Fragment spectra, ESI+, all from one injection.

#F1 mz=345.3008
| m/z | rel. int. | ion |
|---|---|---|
| 328.0809 | 24 |  |
| 327.2896 | 100 | C20H39O3+ (loss of H2O) |
| 327.1920 | 3 |  |
| 285.1653 | 41 |  |
| 285.1453 | 3 |  |
| 271.2577 | 5 |  |
| 253.2528 | 21 | C17H33O+ (loss of C3H8O3) |
| 229.0973 | 3 |  |
| 155.0289 | 6 |  |
| 109.0989 | 4 |  |
| 98.9877 | 3 |  |
| 95.0871 | 4 |  |
| 85.1019 | 5 | C6H13+ |
| 81.0681 | 4 |  |
| 71.0856 | 3 |  |
| 59.0662 | 3 |  |
| 57.0742 | 3 |  |
| 55.0570 | 4 |  |
Tentatively the lipid MG 17:0 (C20H40O4, [M+H]+). Retention 3.2 min.

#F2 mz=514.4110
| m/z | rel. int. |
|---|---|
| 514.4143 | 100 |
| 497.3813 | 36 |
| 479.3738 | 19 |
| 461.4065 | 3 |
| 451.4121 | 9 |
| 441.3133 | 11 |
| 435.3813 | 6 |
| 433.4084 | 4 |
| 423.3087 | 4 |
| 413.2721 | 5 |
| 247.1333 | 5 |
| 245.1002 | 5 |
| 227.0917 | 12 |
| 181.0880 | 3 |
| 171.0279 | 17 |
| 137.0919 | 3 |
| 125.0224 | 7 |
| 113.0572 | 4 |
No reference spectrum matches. Formula: undetermined. Neutral losses: NH3 to 497.3813, H2O + NH3 to 479.3738. Retention 3.2 min.

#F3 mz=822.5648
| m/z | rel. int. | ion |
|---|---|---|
| 822.5657 | 100 | precursor |
| 804.5562 | 76 | C46H79NO8P+ (loss of H2O) |
| 763.4892 | 4 | C43H72O9P+ (loss of C3H9N) |
| 639.4958 | 2 |  |
| 184.0724 | 20 | C5H15NO4P+ |
Likely the lipid PC 38:6;O (C46H80NO9P, [M+H]+). Retention 4.7 min.

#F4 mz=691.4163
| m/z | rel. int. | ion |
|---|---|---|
| 691.4178 | 40 | precursor |
| 413.2658 | 100 |  |
| 354.3682 | 2 |  |
| 301.1402 | 26 | C16H22NaO4+ |
Ion formula probably C40H60NaO8+. A better scan would help confirm this. Retention 5.0 min.

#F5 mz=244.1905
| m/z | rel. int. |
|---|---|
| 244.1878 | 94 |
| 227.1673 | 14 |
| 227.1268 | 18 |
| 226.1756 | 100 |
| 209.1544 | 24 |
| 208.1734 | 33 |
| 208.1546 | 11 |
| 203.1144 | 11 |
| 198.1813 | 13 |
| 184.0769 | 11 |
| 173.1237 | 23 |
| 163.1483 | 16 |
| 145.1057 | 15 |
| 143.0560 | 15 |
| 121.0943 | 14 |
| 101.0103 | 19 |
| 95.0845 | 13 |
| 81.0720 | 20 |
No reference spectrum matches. Formula: undetermined. Fragments with one fitting formula: 95.0845 C7H11+. Retention 3.0 min.

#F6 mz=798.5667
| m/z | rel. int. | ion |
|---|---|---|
| 798.5666 | 72 | precursor |
| 780.5560 | 100 | C44H79NO8P+ (loss of H2O) |
| 184.0724 | 22 | C5H15NO4P+ |
C44H81NO9P+; most likely C44H80NO9P as [M+H]+. No structure assigned. Retention 4.7 min.

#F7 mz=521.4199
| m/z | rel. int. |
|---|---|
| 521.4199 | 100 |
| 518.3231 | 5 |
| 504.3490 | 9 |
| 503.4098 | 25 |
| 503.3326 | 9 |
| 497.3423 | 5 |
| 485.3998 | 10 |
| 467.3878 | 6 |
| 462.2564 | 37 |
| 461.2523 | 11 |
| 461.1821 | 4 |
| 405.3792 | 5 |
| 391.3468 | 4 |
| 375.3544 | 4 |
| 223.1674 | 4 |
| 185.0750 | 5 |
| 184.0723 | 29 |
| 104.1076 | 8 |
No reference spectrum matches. Formula: undetermined. Neutral losses: H2O to 503.4098, 2 H2O to 485.3998, 3 H2O to 467.3878. Fragments with one fitting formula: 104.1076 C5H14NO+. Retention 1.6 min.

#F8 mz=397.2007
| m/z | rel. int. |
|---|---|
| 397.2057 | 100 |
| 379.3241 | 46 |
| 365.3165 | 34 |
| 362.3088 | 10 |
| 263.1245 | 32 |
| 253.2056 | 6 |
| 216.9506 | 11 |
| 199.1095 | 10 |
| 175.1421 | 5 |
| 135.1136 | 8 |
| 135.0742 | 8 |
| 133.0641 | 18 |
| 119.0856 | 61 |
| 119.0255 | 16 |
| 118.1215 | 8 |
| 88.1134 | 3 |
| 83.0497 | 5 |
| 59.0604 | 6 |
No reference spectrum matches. Formula: undetermined. Fragments with one fitting formula: 119.0856 C9H11+, 118.1215 C6H16NO+, 83.0497 C5H7O+, 59.0604 C2H7N2+. Retention 3.0 min.

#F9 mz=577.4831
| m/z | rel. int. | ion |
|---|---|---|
| 577.4830 | 100 | precursor |
| 559.4711 | 76 | C36H63O4+ (loss of H2O) |
| 541.4662 | 4 |  |
| 523.4559 | 3 |  |
| 519.3629 | 10 |  |
| 517.3273 | 3 |  |
| 477.3960 | 5 | C30H53O4+ |
| 475.3784 | 7 | C30H51O4+ |
| 463.3773 | 6 | C29H51O4+ |
| 449.3605 | 7 | C28H49O4+ |
| 435.3614 | 4 |  |
| 435.3366 | 3 |  |
| 431.3474 | 3 |  |
| 419.3839 | 12 |  |
| 405.3735 | 16 | C27H49O2+ |
| 391.3588 | 6 | C26H47O2+ |
| 319.2559 | 2 |  |
| 279.2282 | 3 |  |
Ion formula probably C36H65O5+. Retention 3.3 min.
Possible structures for C36H64O5 [M+H]+ (probability): CC1CC(C)(C)C2CCC3(C)C(CCC4C5(C)CCC(C(C)C(O)CC(O)C(O)C(O)CO)C5CCC43C)C2(C)C1 0.07; COCC(O)CC1CCCC(C2CCC(C)C3C(O)C4C(C)C5(C)C(O)C(C(C)O)C(C)CC5(C)CC4(C)CC23)C1 0.04; other 0.89

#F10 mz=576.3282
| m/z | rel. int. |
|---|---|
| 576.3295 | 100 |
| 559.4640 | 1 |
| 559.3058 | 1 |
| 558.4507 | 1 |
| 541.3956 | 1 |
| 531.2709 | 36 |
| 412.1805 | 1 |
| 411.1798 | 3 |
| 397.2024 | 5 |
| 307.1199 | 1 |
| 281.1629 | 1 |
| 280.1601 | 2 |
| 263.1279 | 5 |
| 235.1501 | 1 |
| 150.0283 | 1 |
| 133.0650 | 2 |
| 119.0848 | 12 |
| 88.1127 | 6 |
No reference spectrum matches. Formula: undetermined. Neutral losses: C2H7N to 531.2709. Fragments with one fitting formula: 119.0848 C9H11+, 88.1127 C5H14N+. Retention 2.2 min.

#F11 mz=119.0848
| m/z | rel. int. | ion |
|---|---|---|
| 119.0854 | 100 | precursor |
| 117.0712 | 11 |  |
| 115.0513 | 8 |  |
| 104.0614 | 7 | C8H8+• |
| 103.0528 | 10 |  |
| 102.0917 | 4 |  |
| 102.0407 | 1 |  |
| 93.0725 | 3 |  |
| 91.0547 | 46 | C7H7+ (loss of C2H4) |
| 79.0560 | 4 |  |
| 78.0481 | 7 |  |
| 77.0393 | 22 | C6H5+ (loss of C3H6) |
| 65.0396 | 9 |  |
| 60.0470 | 1 |  |
| 59.0524 | 3 |  |
| 51.0237 | 2 | C4H3+ (loss of C5H8) |
| 50.0183 | 2 |  |
Ion formula probably C9H11+. Possibly formed in the source. Retention 0.8 min.

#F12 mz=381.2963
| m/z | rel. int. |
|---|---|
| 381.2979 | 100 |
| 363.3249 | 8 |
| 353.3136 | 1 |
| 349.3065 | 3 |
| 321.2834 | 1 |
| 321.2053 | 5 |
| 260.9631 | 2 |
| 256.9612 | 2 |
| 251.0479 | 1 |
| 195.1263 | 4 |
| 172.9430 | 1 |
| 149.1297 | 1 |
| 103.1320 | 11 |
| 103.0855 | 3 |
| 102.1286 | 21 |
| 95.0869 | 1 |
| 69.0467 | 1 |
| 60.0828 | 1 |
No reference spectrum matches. Formula: undetermined. Fragments with one fitting formula: 103.0855 C4H11N2O+, 102.1286 C6H16N+. Retention 3.0 min.

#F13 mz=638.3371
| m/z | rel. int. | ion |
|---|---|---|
| 638.3397 | 13 | precursor |
| 621.3124 | 100 | C33H51O7P2+ (loss of NH3) |
| 591.2999 | 2 |  |
| 565.2499 | 20 | C29H43O7P2+ (loss of C4H11N) |
| 535.2395 | 2 |  |
| 509.1874 | 12 | C25H35O7P2+ |
| 453.1243 | 2 |  |
Ion formula probably C33H54NO7P2+. Retention 4.9 min.
Possible structures for C33H50O7P2 [M+NH4]+ (probability): CC(C)(C)c1ccc(OP2OCC3(CO2)COP(=O)(Oc2ccc(C(C)(C)C)cc2C(C)(C)C)OC3)c(C(C)(C)C)c1 0.39; other 0.61

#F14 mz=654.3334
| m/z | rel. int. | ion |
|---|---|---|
| 654.3314 | 12 | precursor |
| 638.3256 | 3 |  |
| 637.3051 | 100 | C33H51O8P2+ (loss of NH3) |
| 581.2425 | 33 | C29H43O8P2+ (loss of C4H11N) |
| 525.1805 | 13 | C25H35O8P2+ |
| 469.1191 | 4 |  |
| 393.0875 | 5 | C15H23O8P2+ |
| 337.0246 | 4 |  |
Tentatively CC(C)(C)c1ccc(OP2(=O)OCC3(CO2)COP(=O)(Oc2ccc(C(C)(C)C)cc2C(C)(C)C)OC3)c(C(C)(C)C)c1 (C33H50O8P2, [M+NH4]+). Retention 2.7 min.
Possible structures for C33H50O8P2 [M+NH4]+ (probability): CC(C)(C)c1ccc(OP2(=O)OCC3(CO2)COP(=O)(Oc2ccc(C(C)(C)C)cc2C(C)(C)C)OC3)c(C(C)(C)C)c1 0.63; other 0.37

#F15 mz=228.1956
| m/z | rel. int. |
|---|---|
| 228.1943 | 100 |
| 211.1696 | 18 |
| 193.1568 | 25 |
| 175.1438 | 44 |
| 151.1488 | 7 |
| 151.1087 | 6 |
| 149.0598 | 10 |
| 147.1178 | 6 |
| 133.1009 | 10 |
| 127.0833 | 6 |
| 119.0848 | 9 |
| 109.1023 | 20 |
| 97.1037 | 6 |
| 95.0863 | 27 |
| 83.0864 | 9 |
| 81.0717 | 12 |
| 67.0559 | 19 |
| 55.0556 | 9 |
Ion formula C13H26NO2+; adduct and structure open. A better scan would help confirm this. Retention 3.0 min.

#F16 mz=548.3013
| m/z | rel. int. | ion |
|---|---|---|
| 548.2987 | 33 | precursor |
| 531.2738 | 100 | C33H39O6+ (loss of NH3) |
| 411.1808 | 13 | C24H27O6+ |
| 397.2017 | 23 | C24H29O5+ |
| 307.1172 | 9 | C16H19O6+ |
| 263.1277 | 23 | C15H19O4+ |
| 243.1007 | 3 |  |
| 235.1473 | 5 | C18H19+ |
| 135.0802 | 2 |  |
| 133.0643 | 14 | C9H9O+ |
| 119.0853 | 53 | C9H11+ |
C33H42NO6+; most likely C33H38O6 as [M+NH4]+. No structure assigned. Retention 2.0 min.

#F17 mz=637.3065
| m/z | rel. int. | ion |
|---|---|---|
| 637.3062 | 100 | precursor |
| 581.2433 | 55 | C29H43O8P2+ (loss of C4H8) |
| 525.1805 | 16 | C25H35O8P2+ |
| 469.1182 | 3 | C21H27O8P2+ |
| 393.0862 | 5 | C15H23O8P2+ |
| 337.0244 | 5 |  |
Ion formula probably C33H51O8P2+. Another ion of the same compound would help confirm this. Retention 2.7 min.

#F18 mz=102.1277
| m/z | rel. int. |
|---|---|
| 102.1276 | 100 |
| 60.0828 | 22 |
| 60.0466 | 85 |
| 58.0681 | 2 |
Ion formula probably C6H16N+. Retention 2.1 min.

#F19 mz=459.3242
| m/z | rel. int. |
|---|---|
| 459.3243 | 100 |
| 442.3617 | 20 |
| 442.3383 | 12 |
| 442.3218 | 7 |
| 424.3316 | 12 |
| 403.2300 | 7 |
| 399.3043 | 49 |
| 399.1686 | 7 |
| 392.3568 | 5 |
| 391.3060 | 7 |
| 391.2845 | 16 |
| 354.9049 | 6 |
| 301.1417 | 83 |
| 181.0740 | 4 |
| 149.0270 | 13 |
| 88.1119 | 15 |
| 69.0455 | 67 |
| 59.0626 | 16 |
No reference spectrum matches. Formula: undetermined. Fragments with one fitting formula: 88.1119 C5H14N+, 69.0455 C3H5N2+. Retention 3.8 min.

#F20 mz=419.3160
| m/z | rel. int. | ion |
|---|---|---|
| 419.3138 | 100 | precursor |
| 363.1065 | 4 |  |
| 293.1731 | 10 | C17H25O4+ |
| 281.1155 | 1 |  |
| 275.1643 | 20 | C17H23O3+ |
| 167.0309 | 3 |  |
| 149.0225 | 60 | C8H5O3+ |
| 127.1471 | 12 | C9H19+ |
| 121.0283 | 1 |  |
| 85.1014 | 11 | C6H13+ |
| 71.0862 | 15 | C5H11+ |
| 57.0718 | 7 |  |
[M+H]+ of C26H42O4; probably Diisononyl phthalate, CC(C)CCCCCCOC(=O)c1ccccc1C(=O)OCCCCCCC(C)C or a near isomer. Likely class: Benzene and substituted derivatives. Retention 4.6 min.
Possible structures for C26H42O4 [M+H]+ (probability): Diisononyl phthalate, CC(C)CCCCCCOC(=O)c1ccccc1C(=O)OCCCCCCC(C)C 0.76; Bis(3,5,5-trimethylhexyl) phthalate, CC(CCOC(=O)c1ccccc1C(=O)OCCC(C)CC(C)(C)C)CC(C)(C)C 0.08; other 0.16

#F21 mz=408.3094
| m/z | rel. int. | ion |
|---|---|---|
| 408.3080 | 100 | precursor |
| 391.2853 | 44 | C24H39O4+ (loss of NH3) |
| 362.3036 | 28 | C23H40NO2+ (loss of CH2O2) |
| 279.1588 | 8 | C16H23O4+ |
| 266.1713 | 27 |  |
| 250.1770 | 96 |  |
| 249.1683 | 7 |  |
| 248.1602 | 5 |  |
| 222.1826 | 6 |  |
| 221.1740 | 81 | C11H25O4+ |
| 220.1649 | 12 |  |
| 206.1515 | 11 |  |
| 178.1174 | 7 |  |
| 167.0311 | 9 |  |
| 164.1038 | 7 |  |
| 150.0870 | 6 |  |
| 149.0222 | 65 | C8H5O3+ |
| 81.0191 | 11 |  |
Ion formula C24H42NO4+; adduct and structure open. Likely class: Benzene and substituted derivatives. A better scan would help confirm this. Retention 3.2 min.

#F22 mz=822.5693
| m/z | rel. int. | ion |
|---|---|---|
| 822.5627 | 78 | precursor |
| 804.5544 | 100 | C46H79NO8P+ (loss of H2O) |
| 184.0726 | 19 | C5H15NO4P+ |
C46H81NO9P+; most likely C46H80NO9P as [M+H]+. No structure assigned. Retention 4.2 min.

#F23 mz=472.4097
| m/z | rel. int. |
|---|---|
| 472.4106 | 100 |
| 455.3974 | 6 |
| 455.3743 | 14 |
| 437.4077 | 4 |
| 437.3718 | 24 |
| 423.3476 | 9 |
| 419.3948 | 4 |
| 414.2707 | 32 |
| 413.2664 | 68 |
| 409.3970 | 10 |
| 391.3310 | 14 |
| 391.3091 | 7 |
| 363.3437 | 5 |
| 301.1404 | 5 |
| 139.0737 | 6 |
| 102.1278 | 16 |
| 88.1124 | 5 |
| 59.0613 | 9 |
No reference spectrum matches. Formula: undetermined. Neutral losses: H2O + NH3 to 437.3718. Fragments with one fitting formula: 102.1278 C6H16N+, 88.1124 C5H14N+, 59.0613 C2H7N2+. Retention 4.1 min.

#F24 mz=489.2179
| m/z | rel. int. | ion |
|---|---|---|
| 489.2167 | 71 | precursor |
| 433.1559 | 92 | C19H31O7P2+ (loss of C4H8) |
| 377.0902 | 100 | C15H23O7P2+ |
| 321.0286 | 40 | C11H15O7P2+ |
| 241.0619 | 3 |  |
| 223.0519 | 2 |  |
| 175.0142 | 3 |  |
| 147.0186 | 11 |  |
Ion formula probably C23H39O7P2+. Another ion of the same compound would help confirm this. Retention 2.0 min.

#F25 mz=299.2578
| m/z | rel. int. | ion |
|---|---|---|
| 281.2459 | 100 | C18H33O2+ (loss of H2O) |
| 267.1945 | 16 |  |
| 263.2346 | 20 |  |
| 253.2538 | 8 |  |
| 249.1815 | 7 |  |
| 245.2262 | 7 | C18H29+ (loss of 3 H2O) |
| 243.0600 | 6 |  |
| 239.2039 | 7 |  |
| 239.1325 | 15 |  |
| 235.2368 | 6 |  |
| 186.9995 | 15 |  |
| 165.1650 | 4 |  |
| 147.1182 | 5 |  |
| 130.9379 | 11 |  |
| 95.0873 | 5 |  |
| 81.0709 | 6 |  |
| 69.0715 | 4 |  |
| 57.0723 | 5 |  |
C18H35O3+; most likely C18H34O3 as [M+H]+. No structure assigned. A better scan would help confirm this. Retention 1.0 min.
Possible structures for C18H34O3 [M+H]+ (probability): FA 18:1+1O, CCCCCCCCC1OC1CCCCCCCC(=O)O 0.25; 4-Oxooctadecanoic acid, CCCCCCCCCCCCCCC(=O)CCC(=O)O 0.05; 12-Oxooctadecanoic acid, CCCCCCC(=O)CCCCCCCCCCC(=O)O 0.03; 10-Oxooctadecanoic acid, CCCCCCCCC(=O)CCCCCCCCC(=O)O 0.03; other 0.64

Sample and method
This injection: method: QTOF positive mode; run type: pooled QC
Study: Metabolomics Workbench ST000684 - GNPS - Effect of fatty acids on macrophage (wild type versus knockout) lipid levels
